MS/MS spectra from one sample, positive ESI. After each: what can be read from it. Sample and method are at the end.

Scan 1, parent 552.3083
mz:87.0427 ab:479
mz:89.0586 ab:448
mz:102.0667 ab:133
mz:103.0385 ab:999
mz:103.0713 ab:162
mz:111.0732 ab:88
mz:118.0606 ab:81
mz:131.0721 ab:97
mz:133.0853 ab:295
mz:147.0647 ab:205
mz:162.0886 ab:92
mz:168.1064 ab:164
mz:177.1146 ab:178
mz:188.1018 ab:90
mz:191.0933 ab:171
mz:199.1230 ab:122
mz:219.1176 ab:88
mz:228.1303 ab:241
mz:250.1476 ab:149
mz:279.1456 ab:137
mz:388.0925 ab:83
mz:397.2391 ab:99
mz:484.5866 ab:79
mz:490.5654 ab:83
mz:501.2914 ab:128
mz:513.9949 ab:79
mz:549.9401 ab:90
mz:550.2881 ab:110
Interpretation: Low-mass fragments fit 103.0385 C4H7O3+, 89.0586 C4H9O2+. RT 3.8 min.

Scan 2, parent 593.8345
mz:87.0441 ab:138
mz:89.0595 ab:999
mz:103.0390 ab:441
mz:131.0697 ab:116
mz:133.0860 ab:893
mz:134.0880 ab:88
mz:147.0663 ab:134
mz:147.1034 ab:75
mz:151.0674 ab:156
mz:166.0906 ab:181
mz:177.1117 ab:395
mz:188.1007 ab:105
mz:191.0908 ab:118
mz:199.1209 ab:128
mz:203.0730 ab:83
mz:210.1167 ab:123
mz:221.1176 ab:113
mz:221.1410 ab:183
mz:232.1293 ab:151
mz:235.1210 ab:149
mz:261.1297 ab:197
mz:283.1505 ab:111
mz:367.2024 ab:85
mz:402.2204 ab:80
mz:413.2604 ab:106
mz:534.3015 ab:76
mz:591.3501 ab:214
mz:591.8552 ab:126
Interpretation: Low-mass fragments fit 103.0390 C4H7O3+, 89.0595 C4H9O2+, 87.0441 C4H7O2+. RT 3.8 min.

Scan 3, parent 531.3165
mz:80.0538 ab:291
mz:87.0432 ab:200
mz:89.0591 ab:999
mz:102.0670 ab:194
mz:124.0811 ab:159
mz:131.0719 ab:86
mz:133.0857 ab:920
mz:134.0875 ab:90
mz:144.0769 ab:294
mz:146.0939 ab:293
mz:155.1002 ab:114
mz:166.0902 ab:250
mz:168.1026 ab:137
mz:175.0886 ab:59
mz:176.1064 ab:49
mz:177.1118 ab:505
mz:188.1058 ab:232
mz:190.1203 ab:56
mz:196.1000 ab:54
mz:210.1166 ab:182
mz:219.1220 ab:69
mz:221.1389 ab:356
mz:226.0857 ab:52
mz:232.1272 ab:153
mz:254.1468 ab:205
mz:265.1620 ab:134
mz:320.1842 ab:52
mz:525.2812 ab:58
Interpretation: Low-mass fragments fit 168.1026 C9H14NO2+, 89.0591 C4H9O2+, 87.0432 C4H7O2+. RT 4.2 min.

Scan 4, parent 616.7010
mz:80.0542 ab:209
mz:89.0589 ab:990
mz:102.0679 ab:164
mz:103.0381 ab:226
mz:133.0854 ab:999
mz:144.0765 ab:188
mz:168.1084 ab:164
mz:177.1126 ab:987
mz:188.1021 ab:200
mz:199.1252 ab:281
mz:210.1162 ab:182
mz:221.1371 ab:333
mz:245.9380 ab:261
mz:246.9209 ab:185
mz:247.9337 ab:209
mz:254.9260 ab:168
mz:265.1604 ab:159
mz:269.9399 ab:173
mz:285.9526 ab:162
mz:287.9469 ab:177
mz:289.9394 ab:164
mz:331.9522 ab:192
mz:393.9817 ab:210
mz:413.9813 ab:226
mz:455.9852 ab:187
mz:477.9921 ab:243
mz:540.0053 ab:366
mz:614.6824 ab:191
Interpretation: Low-mass fragments fit 103.0381 C4H7O3+, 89.0589 C4H9O2+. RT 4.1 min.

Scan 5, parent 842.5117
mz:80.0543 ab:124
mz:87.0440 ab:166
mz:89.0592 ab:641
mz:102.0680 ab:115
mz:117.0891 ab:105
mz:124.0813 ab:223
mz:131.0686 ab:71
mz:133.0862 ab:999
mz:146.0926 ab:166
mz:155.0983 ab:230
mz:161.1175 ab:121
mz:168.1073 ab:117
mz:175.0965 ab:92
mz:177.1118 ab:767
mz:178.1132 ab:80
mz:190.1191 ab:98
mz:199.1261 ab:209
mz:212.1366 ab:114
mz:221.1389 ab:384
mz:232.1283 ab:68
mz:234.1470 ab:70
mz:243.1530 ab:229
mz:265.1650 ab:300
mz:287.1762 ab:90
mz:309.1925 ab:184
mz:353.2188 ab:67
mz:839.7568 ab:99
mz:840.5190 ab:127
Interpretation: Low-mass fragments fit 161.1175 C8H17O3+, 89.0592 C4H9O2+, 87.0440 C4H7O2+. RT 4.5 min.

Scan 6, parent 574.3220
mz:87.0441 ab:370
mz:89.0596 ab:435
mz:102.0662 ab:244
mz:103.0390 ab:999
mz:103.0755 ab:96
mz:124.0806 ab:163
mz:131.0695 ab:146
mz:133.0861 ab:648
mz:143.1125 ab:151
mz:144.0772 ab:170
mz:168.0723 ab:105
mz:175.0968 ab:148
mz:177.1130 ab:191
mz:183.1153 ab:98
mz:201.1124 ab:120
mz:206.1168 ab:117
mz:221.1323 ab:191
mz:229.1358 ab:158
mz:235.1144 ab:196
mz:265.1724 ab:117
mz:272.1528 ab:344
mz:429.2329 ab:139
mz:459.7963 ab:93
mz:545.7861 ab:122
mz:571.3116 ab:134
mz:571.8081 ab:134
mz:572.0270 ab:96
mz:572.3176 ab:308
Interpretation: Tentative composition C28H48NO11+. This spectrum alone may not be enough to confirm it. RT 3.8 min.
Assigned peaks: 87.0441: C4H7O2+; 89.0596: C4H9O2+; 103.0390: C4H7O3+; 103.0755: C5H11O2+; 131.0695: C6H11O3+; 175.0968: C8H15O4+; 183.1153: C14H15+; 201.1124: C10H17O4+; 206.1168: C12H16NO2+; 429.2329: C18H37O11+

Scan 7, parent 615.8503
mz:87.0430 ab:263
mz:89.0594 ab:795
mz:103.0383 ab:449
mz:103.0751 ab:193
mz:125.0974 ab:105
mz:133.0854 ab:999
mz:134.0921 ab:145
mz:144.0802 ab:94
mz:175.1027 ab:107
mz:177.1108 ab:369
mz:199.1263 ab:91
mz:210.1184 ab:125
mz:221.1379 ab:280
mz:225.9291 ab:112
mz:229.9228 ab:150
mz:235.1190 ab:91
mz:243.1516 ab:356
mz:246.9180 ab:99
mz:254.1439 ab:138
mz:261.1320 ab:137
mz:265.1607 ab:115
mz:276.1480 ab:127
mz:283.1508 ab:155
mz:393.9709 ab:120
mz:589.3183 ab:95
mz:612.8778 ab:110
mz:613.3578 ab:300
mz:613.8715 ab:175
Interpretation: Low-mass fragments fit 144.0802 C10H10N+, 103.0383 C4H7O3+, 89.0594 C4H9O2+, 87.0430 C4H7O2+. RT 3.8 min.

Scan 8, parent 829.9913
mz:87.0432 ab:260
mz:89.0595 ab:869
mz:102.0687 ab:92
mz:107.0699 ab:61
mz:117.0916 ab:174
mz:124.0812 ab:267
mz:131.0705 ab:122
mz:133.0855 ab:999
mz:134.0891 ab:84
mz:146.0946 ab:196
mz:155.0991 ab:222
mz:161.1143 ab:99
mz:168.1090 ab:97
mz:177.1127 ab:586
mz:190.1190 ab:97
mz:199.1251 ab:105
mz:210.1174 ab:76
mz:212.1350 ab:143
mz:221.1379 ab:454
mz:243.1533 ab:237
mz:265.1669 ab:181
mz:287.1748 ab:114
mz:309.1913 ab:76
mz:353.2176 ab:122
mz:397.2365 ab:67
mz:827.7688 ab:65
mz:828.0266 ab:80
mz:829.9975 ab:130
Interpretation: Low-mass fragments fit 131.0705 C6H11O3+, 117.0916 C6H13O2+, 107.0699 C4H11O3+, 89.0595 C4H9O2+, 87.0432 C4H7O2+. RT 4.5 min.

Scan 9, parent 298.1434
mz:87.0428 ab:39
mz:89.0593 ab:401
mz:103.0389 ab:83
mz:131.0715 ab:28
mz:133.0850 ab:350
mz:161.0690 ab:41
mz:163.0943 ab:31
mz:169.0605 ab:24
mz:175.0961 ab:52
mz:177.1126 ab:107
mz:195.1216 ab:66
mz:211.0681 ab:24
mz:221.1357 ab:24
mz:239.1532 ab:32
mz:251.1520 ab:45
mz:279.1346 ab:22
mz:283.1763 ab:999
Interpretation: Low-mass fragments fit 103.0389 C4H7O3+, 89.0593 C4H9O2+. RT 2.5 min.

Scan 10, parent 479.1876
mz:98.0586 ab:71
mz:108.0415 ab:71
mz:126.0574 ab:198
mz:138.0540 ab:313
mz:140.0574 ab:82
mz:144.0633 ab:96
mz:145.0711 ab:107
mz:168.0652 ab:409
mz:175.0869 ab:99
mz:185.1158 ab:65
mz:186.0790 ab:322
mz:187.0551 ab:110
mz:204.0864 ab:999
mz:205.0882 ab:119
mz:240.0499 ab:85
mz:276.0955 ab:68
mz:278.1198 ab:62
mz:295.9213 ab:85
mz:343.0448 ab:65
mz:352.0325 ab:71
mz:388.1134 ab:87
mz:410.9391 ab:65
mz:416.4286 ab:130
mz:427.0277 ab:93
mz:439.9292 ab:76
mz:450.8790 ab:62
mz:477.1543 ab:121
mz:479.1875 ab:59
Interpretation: Ion C19H31N2O12+, likely [M+H]+ of C19H30N2O12; structure open. RT 2.2 min.
Chance of each structure: (NAG)(NAM)-None, CC(=O)NC1C(OC2C(CO)OC(O)C(NC(C)=O)C2OC(C)C(=O)O)OC(CO)C(O)C1O as [M+H-H2O]+, p=0.15; (NAG)(anNAM)-None, CC(=O)NC1C(OC2C3COC(O3)C(NC(C)=O)C2OC(C)C(=O)O)OC(CO)C(O)C1O as [M+H]+, p=0.06; beta-MurNAc-(1->4)-GlcpNAc, CC(=O)NC1C(O)OC(CO)C(OC2OC(CO)C(O)C(OC(C)C(=O)O)C2NC(C)=O)C1O as [M+H-H2O]+, p=0.06; not listed, p=0.73
Assigned peaks: 138.0540: C7H8NO2+; 168.0652: C8H10NO3+; 175.0869: C10H11N2O+; 185.1158: C10H17O3+; 186.0790: C11H10N2O+•; 187.0551: C3H11N2O7+; 204.0864: C8H14NO5+; 240.0499: C10H10NO6+; 479.1875: C19H31N2O12+ precursor

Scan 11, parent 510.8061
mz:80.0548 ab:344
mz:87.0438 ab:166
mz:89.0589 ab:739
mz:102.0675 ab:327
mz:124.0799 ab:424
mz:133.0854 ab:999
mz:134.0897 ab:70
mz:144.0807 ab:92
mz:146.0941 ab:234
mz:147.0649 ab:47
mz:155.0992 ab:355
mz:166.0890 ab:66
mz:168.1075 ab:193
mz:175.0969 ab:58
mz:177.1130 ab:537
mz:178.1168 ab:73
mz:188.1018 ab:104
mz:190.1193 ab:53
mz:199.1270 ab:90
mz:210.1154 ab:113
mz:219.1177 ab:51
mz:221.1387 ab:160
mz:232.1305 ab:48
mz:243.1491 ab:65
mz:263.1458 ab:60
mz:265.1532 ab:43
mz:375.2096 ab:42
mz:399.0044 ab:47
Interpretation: Low-mass fragments fit 144.0807 C10H10N+, 89.0589 C4H9O2+, 87.0438 C4H7O2+. RT 4.2 min.

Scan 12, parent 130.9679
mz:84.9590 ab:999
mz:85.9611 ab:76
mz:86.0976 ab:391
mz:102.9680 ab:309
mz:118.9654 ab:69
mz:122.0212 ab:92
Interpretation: Likely inorganic or metal-containing ion. RT 1.7 min.

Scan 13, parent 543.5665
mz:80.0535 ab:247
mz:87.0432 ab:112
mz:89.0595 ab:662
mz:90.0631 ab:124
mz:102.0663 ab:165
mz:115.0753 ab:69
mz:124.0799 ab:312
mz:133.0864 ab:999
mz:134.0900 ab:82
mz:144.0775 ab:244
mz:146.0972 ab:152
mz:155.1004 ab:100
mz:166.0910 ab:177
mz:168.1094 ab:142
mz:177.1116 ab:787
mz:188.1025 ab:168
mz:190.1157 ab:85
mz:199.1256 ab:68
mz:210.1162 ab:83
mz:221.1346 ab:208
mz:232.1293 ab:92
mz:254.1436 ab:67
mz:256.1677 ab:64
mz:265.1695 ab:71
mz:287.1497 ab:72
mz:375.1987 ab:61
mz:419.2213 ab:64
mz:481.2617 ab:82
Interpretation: Low-mass fragments fit 89.0595 C4H9O2+, 87.0432 C4H7O2+. RT 4.2 min.

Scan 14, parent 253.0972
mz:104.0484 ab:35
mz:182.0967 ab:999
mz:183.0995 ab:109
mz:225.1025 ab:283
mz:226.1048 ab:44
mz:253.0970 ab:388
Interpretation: Likely phenytoin, O=C1NC(=O)C(c2ccccc2)(c2ccccc2)N1 (C15H12N2O2, [M+H]+). Likely class: Azolidines. RT 4.1 min.
Chance of each structure for C15H12N2O2 [M+H]+: phenytoin, O=C1NC(=O)C(c2ccccc2)(c2ccccc2)N1, p=0.74; 5-imino-4,4-diphenyl-1,3-oxazolidin-2-one, N=C1OC(=O)NC1(c1ccccc1)c1ccccc1, p=0.07; 5,5-diphenylpyrazolidine-3,4-dione, O=C1NNC(c2ccccc2)(c2ccccc2)C1=O, p=0.06; 6,6-diphenyl-4H-1,3,4-oxadiazin-5-one, O=C1NN=COC1(c1ccccc1)c1ccccc1, p=0.04; not listed, p=0.09
Assigned peaks: 182.0967: C13H12N+; 225.1025: C14H13N2O+; 253.0970: C15H13N2O2+ precursor

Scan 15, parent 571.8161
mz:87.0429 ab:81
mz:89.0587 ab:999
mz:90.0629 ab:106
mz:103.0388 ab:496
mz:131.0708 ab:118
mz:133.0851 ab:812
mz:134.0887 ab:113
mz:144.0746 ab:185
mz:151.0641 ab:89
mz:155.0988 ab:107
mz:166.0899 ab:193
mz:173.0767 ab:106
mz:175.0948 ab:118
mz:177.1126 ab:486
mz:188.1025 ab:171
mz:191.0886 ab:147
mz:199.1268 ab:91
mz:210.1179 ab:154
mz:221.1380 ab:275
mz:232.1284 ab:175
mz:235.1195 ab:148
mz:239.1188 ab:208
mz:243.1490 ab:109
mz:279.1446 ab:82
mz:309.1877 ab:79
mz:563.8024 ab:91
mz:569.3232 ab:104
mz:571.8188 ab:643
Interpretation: Low-mass fragments fit 131.0708 C6H11O3+, 103.0388 C4H7O3+, 89.0587 C4H9O2+, 87.0429 C4H7O2+. RT 3.8 min.

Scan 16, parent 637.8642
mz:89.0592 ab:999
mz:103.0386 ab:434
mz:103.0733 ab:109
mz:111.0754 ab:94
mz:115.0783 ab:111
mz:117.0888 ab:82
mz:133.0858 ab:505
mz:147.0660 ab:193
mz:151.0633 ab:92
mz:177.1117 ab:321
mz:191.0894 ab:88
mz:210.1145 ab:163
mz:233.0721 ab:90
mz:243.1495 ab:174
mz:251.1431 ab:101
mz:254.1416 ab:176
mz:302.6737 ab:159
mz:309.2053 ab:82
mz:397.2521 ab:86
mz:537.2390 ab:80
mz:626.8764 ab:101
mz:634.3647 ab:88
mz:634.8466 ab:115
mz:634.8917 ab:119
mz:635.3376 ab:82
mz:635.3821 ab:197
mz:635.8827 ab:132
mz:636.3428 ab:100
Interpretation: Low-mass fragments fit 103.0386 C4H7O3+, 89.0592 C4H9O2+. RT 3.9 min.

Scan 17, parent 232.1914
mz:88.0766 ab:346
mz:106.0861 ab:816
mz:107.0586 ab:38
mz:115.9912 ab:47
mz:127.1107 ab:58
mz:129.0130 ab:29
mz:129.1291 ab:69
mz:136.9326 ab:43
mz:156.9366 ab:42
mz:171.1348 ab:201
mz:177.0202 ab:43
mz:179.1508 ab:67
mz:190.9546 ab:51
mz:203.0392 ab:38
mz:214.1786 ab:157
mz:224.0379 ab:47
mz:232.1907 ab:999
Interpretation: Ion C12H26NO3+, likely [M+H]+ of C12H25NO3; structure open. A better scan would help confirm this. RT 3.9 min.
Chance of each structure for C12H25NO3 [M+H]+: N,N-bis(2-hydroxyethyl)octanamide, CCCCCCCC(=O)N(CCO)CCO, p=0.11; not listed, p=0.89
Assigned peaks: 88.0766: C4H10NO+; 106.0861: C4H12NO2+; 127.1107: C8H15O+; 214.1786: C12H24NO2+; 232.1907: C12H26NO3+ precursor

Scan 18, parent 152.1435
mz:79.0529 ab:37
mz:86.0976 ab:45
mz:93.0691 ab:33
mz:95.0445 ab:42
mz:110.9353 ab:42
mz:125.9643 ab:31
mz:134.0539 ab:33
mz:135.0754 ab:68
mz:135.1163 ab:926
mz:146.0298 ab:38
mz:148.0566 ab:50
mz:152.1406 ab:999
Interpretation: Neutral losses: NH3 to 135.1163. Low-mass fragments fit 135.1163 C10H15+. Candidate ion formulas, none certain: C10H18N+ (score 0.88, explains 38%). RT 2.7 min.

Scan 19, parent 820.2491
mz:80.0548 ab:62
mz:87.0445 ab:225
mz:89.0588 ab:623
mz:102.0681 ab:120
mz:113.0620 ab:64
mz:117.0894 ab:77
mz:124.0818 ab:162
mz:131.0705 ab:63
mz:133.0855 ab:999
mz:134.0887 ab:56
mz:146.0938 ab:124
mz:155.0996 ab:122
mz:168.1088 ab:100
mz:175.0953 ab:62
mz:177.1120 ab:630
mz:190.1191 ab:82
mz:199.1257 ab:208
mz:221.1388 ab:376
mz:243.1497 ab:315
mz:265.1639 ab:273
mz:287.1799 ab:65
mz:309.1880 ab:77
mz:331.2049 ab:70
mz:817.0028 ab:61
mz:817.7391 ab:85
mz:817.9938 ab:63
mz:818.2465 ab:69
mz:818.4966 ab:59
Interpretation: Tentative composition C34H46NO22+. A better scan would help confirm this. RT 4.5 min.
Assigned peaks: 87.0445: C4H7O2+; 89.0588: C4H9O2+; 131.0705: C6H11O3+; 175.0953: C8H15O4+; 265.1639: C12H25O6+; 287.1799: C22H23+; 331.2049: C24H27O+

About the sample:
Species: Homo sapiens
Mass spectrometer: maXis
Study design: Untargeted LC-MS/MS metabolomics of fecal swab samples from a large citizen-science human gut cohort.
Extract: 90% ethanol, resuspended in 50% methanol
Clinical group: unhealthy (not otherwise specified)
Material: feces
Title: AmericanGut3K dataset
Keywords: Fecal
